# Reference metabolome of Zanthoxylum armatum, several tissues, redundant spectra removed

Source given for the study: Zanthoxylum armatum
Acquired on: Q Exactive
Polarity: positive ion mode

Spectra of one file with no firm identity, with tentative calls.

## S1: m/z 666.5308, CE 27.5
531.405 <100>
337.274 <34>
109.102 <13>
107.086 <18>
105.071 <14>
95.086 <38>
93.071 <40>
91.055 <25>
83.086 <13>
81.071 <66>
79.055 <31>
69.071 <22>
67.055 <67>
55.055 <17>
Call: Fragments with one fitting formula: 109.102 C8H13+, 107.086 C8H11+, 105.071 C8H9+, 95.086 C7H11+, 93.071 C7H9+, 91.055 C7H7+, 83.086 C6H11+, 81.071 C6H9+.

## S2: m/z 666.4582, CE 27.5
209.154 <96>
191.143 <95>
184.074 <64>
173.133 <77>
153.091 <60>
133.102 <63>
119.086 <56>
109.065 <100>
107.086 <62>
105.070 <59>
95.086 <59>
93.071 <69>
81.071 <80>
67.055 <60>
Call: Formula candidates: C37H64NO9+ (score 0.74, explains 86%). Under C37H64NO9+: assigned ions: 209.154 C13H21O2+, 191.143 C13H19O+, 173.133 C13H17+, 153.091 C9H13O2+, 133.102 C10H13+, 119.086 C9H11+, 109.065 C7H9O+, 107.086 C8H11+, 105.070 C8H9+, 95.086 C7H11+, 93.071 C7H9+, 81.071 C6H9+, 67.055 C5H7+.

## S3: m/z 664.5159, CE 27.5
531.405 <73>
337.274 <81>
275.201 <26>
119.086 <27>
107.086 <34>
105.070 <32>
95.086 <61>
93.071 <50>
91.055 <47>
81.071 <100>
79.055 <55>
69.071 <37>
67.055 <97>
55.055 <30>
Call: Tentative composition C39H70NO7+.
Peaks: 55.055: C4H7+; 67.055: C5H7+; 69.071: C5H9+; 79.055: C6H7+; 81.071: C6H9+; 91.055: C7H7+; 93.071: C7H9+; 95.086: C7H11+; 105.070: C8H9+; 107.086: C8H11+; 119.086: C9H11+; 275.201: C18H27O2+; 337.274: C21H37O3+; 531.405: C33H55O5+

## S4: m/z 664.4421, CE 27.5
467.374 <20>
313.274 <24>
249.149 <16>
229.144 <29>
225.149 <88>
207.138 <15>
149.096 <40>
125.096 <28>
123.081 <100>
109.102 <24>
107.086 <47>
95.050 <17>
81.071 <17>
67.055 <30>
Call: Formula candidates: C37H62NO9+ (score 0.76, explains 94%). Top candidate: [M+NH4]+ of C37H58O9. Under C37H62NO9+: fragments: 467.374 C28H51O5+, 313.274 C19H37O3+, 249.149 C15H21O3+, 229.144 C12H21O4+, 225.149 C13H21O3+, 207.138 C13H19O2+, 149.096 C10H13O+, 125.096 C8H13O+, 123.081 C8H11O+, 109.102 C8H13+, 107.086 C8H11+, 95.050 C6H7O+, 81.071 C6H9+, 67.055 C5H7+.

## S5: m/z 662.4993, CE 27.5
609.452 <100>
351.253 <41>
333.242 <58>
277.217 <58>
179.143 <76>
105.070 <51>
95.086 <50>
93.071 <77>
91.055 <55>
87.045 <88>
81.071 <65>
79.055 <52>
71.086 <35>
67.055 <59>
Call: Tentative composition C39H68NO7+. (p = 0.56).
Peaks: 67.055: C5H7+; 71.086: C5H11+; 79.055: C6H7+; 81.071: C6H9+; 87.045: C4H7O2+; 91.055: C7H7+; 93.071: C7H9+; 95.086: C7H11+; 105.070: C8H9+; 179.143: C12H19O+; 277.217: C18H29O2+; 333.242: C21H33O3+; 351.253: C21H35O4+; 609.452: C39H61O5+ (loss of 2 H2O + NH3)

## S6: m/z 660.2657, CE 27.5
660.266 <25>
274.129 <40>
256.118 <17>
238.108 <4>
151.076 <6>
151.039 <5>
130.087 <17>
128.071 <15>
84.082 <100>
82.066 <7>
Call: Formula candidates: C33H42NO13+ (score 0.53, explains 97%). Under C33H42NO13+: main product ions: 274.129 C12H20NO6+, 256.118 C12H18NO5+, 238.108 C12H16NO4+, 151.076 C9H11O2+, 151.039 C8H7O3+.

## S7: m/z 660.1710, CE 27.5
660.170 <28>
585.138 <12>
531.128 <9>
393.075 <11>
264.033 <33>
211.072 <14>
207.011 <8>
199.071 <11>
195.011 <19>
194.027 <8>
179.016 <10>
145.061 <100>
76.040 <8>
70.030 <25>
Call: Ion C26H34N3O15S+, likely [M+H]+ of C26H33N3O15S; structure open. Class: Carboxylic acids and derivatives. (p = 0.87).
Peaks: 70.030: C3H4NO+; 76.040: C2H6NO2+; 145.061: C5H9N2O3+; 179.016: C9H7O2S+; 194.027: C9H8NO2S+; 195.011: C9H7O3S+; 199.071: C8H11N2O4+; 207.011: C10H7O3S+; 211.072: C9H11N2O4+; 264.033: C12H10NO4S+; 393.075: C17H17N2O7S+; 531.128: C21H27N2O12S+; 585.138: C24H29N2O13S+ (loss of C2H5NO2); 660.170: C26H34N3O15S+ (precursor)

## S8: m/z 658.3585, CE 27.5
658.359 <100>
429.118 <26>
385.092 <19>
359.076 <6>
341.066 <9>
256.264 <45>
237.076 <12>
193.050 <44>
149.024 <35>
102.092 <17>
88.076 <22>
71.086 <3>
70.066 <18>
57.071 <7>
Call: Formula candidates: C36H52NO10+ (score 0.73, explains 84%). Under C36H52NO10+: assigned ions: 429.118 C22H21O9+, 385.092 C20H17O8+, 359.076 C18H15O8+, 341.066 C18H13O7+, 256.264 C16H34NO+, 237.076 C12H13O5+, 193.050 C10H9O4+, 149.024 C8H5O3+, 102.092 C5H12NO+, 88.076 C4H10NO+, 71.086 C5H11+, 70.066 C4H8N+, 57.071 C4H9+.

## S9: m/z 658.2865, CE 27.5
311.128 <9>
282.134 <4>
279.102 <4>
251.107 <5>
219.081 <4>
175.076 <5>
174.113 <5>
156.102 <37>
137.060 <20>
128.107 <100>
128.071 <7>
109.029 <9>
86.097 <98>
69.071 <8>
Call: Formula candidates: C34H44NO12+ (score 0.56, explains 93%). Under C34H44NO12+: assigned ions: 311.128 C19H19O4+, 282.134 C14H20NO5+, 279.102 C18H15O3+, 251.107 C17H15O2+, 219.081 C16H11O+, 175.076 C11H11O2+, 174.113 C8H16NO3+, 156.102 C8H14NO2+, 137.060 C8H9O2+, 109.029 C6H5O2+, 69.071 C5H9+.

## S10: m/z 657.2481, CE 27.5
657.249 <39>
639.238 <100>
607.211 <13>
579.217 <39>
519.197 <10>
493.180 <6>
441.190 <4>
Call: Formula candidates: C27H42N2NaO15+ (score 0.12, explains 97%). Losses from the precursor: H2O to 639.238.

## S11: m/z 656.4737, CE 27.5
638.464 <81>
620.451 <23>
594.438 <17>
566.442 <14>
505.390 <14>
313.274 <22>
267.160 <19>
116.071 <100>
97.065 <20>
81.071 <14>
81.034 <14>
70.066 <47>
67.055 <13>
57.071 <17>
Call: Tentative composition C36H66NO9+. (p = 0.90).
Peaks: 57.071: C4H9+; 67.055: C5H7+; 81.034: C5H5O+; 81.071: C6H9+; 97.065: C6H9O+; 267.160: C15H23O4+; 313.274: C19H37O3+; 505.390: C31H53O5+; 566.442: C33H60NO6+ (loss of C3H6O3); 594.438: C34H60NO7+ (loss of C2H6O2); 638.464: C36H64NO8+ (loss of H2O)

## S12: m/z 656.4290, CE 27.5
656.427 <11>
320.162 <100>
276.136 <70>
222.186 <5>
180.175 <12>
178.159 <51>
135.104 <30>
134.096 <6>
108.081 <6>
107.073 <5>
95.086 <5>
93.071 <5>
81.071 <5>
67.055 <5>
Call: Formula candidates: C35H63NO8P+ (score 0.87, explains 91%). Top candidate: [M+H]+ of C35H62NO8P. Under C35H63NO8P+: assigned ions: 320.162 C14H27NO5P+, 276.136 C12H23NO4P+, 222.186 C14H24NO+, 180.175 C12H22N+, 178.159 C12H20N+, 134.096 C9H12N+, 108.081 C7H10N+, 95.086 C7H11+, 93.071 C7H9+, 81.071 C6H9+, 67.055 C5H7+.

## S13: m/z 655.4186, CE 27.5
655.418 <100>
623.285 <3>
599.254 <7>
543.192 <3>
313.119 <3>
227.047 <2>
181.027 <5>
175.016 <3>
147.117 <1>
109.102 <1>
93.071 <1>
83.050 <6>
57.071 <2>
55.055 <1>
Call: Ion C37H60NaO8+, likely [M+Na]+ of C37H60O8; structure open. (p = 0.76).
Peaks: 55.055: C4H7+; 57.071: C4H9+; 83.050: C5H7O+; 93.071: C7H9+; 109.102: C8H13+; 147.117: C11H15+; 181.027: C10H6NaO2+; 655.418: C37H60NaO8+ (precursor)

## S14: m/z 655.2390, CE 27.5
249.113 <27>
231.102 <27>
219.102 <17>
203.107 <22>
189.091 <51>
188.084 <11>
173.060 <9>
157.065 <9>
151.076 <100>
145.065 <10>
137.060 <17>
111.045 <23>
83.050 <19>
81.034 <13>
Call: Formula candidates: C34H39O13+ (score 0.80, explains 100%). Top candidate: [M+H]+ of C34H38O13. Under C34H39O13+: peaks explained: 249.113 C14H17O4+, 231.102 C14H15O3+, 219.102 C13H15O3+, 203.107 C13H15O2+, 189.091 C12H13O2+, 173.060 C11H9O2+, 157.065 C11H9O+, 151.076 C9H11O2+, 145.065 C10H9O+, 137.060 C8H9O2+, 111.045 C6H7O2+, 83.050 C5H7O+, 81.034 C5H5O+.

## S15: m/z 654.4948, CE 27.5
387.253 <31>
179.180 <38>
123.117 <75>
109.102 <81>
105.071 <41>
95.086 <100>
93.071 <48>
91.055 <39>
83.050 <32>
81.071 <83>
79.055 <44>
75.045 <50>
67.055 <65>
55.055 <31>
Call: Fragments with one fitting formula: 123.117 C9H15+, 109.102 C8H13+, 105.071 C8H9+, 95.086 C7H11+, 93.071 C7H9+, 91.055 C7H7+, 83.050 C5H7O+.
